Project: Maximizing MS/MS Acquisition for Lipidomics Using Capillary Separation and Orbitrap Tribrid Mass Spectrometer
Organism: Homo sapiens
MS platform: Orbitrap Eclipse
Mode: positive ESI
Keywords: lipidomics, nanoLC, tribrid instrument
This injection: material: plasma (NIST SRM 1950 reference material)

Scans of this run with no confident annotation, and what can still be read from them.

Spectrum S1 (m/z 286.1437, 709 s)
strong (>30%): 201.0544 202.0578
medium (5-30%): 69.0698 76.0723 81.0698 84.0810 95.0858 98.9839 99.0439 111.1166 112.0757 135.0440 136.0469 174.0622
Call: Assigned ions: 201.0544 C12H9O3+, 135.0440 C8H7O2+, 112.0757 C6H10NO+, 111.1166 C8H15+, 99.0439 C5H7O2+, 69.0698 C5H9+. Composition C17H20NO3+; not identified further. Much of the strong signal is not assigned to this ion.

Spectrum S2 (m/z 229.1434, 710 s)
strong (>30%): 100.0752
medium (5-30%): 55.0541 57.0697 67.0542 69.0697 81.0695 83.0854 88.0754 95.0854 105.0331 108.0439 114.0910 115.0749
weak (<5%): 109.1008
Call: Ion formula probably C12H21O4+. This spectrum alone may not be enough to confirm it. Much of the strong signal is not assigned to this ion.

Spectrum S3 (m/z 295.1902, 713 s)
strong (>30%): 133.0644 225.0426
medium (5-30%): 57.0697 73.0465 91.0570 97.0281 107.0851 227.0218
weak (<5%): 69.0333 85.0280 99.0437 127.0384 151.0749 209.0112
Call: Ion formula probably C17H27O4+. This spectrum alone may not be enough to confirm it.

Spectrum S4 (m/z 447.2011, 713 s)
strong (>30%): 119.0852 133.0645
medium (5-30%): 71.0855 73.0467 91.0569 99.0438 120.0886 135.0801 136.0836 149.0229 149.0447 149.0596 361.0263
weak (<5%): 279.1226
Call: Fragments: 133.0645 C9H9O+, 119.0852 C9H11+. Likely formula C24H30O8 ([M+H]+, ion C24H31O8+).

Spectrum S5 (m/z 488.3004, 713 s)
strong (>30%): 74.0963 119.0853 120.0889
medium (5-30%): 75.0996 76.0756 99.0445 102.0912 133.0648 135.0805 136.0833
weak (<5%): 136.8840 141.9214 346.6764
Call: Low-mass fragments fit 135.0805 C9H11O+, 119.0853 C9H11+, 102.0912 C5H12NO+, 76.0756 C3H10NO+, 74.0963 C4H12N+.

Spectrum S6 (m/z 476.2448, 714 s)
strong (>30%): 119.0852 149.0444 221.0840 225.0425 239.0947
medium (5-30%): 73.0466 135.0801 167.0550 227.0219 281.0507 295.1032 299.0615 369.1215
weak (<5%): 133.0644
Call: Low-mass fragments fit 149.0444 C5H9O5+, 135.0801 C9H11O+, 119.0852 C9H11+.

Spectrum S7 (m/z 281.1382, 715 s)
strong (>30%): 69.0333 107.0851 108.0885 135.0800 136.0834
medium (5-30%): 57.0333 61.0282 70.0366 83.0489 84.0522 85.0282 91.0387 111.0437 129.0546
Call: Precursor loses C6H10O4 to 135.0800. Composition C15H21O5+; not identified further. A better scan would help confirm this.
Chance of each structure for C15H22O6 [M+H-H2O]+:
- Cc1ccc(C2OC(CO)C(O)C(C(O)CO)O2)cc1C, p=24%
- Cc1ccc(C2OCC(O)C(C(O)C(O)CO)O2)cc1C, p=8%
- Cc1ccc(C2OCC(O)C(C(O)C(O)CO)O2)c(C)c1, p=6%
- not listed, p=62%

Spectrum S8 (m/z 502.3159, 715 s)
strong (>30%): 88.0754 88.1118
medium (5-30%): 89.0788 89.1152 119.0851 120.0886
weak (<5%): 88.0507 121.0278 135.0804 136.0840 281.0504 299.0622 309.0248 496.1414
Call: Low-mass fragments fit 119.0851 C9H11+, 88.1118 C5H14N+, 88.0754 C4H10NO+.
